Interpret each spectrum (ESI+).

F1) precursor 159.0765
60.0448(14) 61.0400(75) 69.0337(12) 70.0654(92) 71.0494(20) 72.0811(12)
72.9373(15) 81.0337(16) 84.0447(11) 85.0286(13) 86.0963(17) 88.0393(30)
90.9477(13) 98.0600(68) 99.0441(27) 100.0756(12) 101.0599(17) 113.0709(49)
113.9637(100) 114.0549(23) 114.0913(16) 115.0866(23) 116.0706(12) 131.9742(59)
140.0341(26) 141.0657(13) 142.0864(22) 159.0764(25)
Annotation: Ion C6H11N2O3+, likely [M+H]+ of C6H10N2O3; structure open. Observed at 0.3 min.

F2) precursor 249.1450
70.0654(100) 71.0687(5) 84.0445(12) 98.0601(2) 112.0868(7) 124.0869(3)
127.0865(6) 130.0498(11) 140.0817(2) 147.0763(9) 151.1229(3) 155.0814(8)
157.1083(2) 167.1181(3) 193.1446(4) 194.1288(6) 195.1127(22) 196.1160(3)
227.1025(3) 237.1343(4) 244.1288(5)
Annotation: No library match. Formula: undetermined. Mass differences fit 3 H2O to 195.1127. Small ions: 147.0763 C5H11N2O3+, 130.0498 C5H8NO3+, 112.0868 C5H10N3+, 84.0445 C4H6NO+, 70.0654 C4H8N+. Commonly read as 70.0654 (proline immonium), though other structures fit. Observed at 0.3 min.

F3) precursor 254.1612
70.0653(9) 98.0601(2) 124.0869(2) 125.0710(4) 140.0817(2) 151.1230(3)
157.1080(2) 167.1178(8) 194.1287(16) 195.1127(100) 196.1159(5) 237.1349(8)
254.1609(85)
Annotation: Tentatively Verpacamide A, NC(N)=NCCCC1NC(=O)C2CCCN2C1=O or a related isomer (C11H19N5O2, [M+H]+). Class: Carboxylic acids and derivatives. Observed at 0.5 min.
Ranked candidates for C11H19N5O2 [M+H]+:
  Verpacamide A, NC(N)=NCCCC1NC(=O)C2CCCN2C1=O (0.60)
  not listed (0.40)

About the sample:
Organism: Homo sapiens
Acquired on: Q Exactive
Preparation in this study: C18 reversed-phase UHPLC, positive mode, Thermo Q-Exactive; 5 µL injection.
Run details: method: C18 reversed-phase, positive mode, Q Exactive; time: waking
Project: SEED - - part 1 Jan 2018
